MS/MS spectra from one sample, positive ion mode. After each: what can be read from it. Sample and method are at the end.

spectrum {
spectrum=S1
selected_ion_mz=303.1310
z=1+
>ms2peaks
  71.050 2 C4H7O+
  81.070 2 C6H9+
  83.060 2 C4H7N2+
  87.026 2
  95.085 5 C7H11+
  99.044 2 C5H7O2+
  129.037 2
  215.116 16 C11H16N2NaO+ (loss of C3H4O3)
  216.100 2 C11H15NNaO2+ (loss of C3H5NO2)
  221.116 2 C13H17O3+ (loss of CH3N2NaO)
  249.185 2
  261.121 2 C12H18N2NaO3+ (loss of C2H2O)
  267.196 4
  303.131 100 C14H20N2NaO4+ (precursor)
}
Tentative composition C14H20N2NaO4+. This scan alone may not settle the call. RT = 2.8 min

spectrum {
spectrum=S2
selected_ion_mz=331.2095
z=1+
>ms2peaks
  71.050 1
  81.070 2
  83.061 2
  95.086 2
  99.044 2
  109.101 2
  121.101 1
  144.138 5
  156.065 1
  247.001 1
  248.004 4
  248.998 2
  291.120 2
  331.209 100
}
Ion formula C15H32NaO6+; adduct and structure open. This ion alone may not settle the call. RT = 2.8 min

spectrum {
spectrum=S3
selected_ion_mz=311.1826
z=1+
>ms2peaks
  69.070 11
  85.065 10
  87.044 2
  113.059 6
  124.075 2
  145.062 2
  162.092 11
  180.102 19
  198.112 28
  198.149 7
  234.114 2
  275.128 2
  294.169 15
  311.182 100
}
Low-mass fragments fit 87.044 C4H7O2+, 85.065 C5H9O+, 69.070 C5H9+. Formula: undetermined. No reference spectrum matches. RT = 2.8 min

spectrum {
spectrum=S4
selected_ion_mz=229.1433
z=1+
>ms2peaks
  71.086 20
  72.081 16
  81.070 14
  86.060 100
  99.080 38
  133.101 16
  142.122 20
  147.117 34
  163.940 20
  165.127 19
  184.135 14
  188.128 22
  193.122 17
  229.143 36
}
Ion C12H21O4+, likely [M+H]+ of C12H20O4; structure open. Some main peaks are unassigned, so the spectrum may be mixed. RT = 2.8 min

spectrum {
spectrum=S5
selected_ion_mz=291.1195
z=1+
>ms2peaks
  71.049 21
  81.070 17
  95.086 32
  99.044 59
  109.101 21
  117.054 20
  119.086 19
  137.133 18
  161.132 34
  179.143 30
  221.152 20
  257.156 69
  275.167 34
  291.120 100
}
Low-mass fragments fit 161.132 C12H17+, 137.133 C10H17+, 119.086 C9H11+, 117.054 C5H9O3+, 109.101 C8H13+, 99.044 C5H7O2+, 95.086 C7H11+, 81.070 C6H9+, 71.049 C4H7O+. Formula: undetermined. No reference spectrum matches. RT = 2.8 min

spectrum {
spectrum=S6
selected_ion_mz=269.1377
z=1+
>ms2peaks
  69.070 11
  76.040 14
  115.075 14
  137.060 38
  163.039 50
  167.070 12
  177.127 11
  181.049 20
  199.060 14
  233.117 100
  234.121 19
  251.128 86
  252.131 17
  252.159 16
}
Reads as calcium adduct ion (CaC8H25N2O5+). RT = 2.8 min

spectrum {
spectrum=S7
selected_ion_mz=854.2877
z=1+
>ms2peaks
  85.029 7 C4H5O2+
  107.049 27 C7H7O+
  123.044 34 C7H7O2+
  133.064 16 C9H9O+
  141.018 3
  147.044 3
  159.029 4
  243.101 100 C15H15O3+
  244.106 11
  255.101 3
  267.102 4
  308.102 3
  383.112 15 C21H19O7+
  436.161 4 C21H26NO9+
}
Ion C42H48NO18+, likely [2M+NH4]+ of C21H22O9; structure open. This ion alone may not settle the call. RT = 2.8 min

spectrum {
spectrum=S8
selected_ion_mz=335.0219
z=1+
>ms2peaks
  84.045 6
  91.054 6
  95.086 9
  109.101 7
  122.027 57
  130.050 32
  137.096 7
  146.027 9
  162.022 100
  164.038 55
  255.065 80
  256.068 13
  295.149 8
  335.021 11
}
Ion formula C15H11O7S+; adduct and structure open. This scan alone may not settle the call. Some main peaks are unassigned, so the spectrum may be mixed. RT = 2.8 min

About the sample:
Organism or sample type: Rattus norvegicus
Instrument: Q Exactive
Preparation in this study: Thermo Q Exactive, C18 reversed-phase UHPLC, positive polarity LC-MS/MS, 5 uL injection.
Method: C18 RP-UHPLC, Q Exactive, positive mode
Material: urine
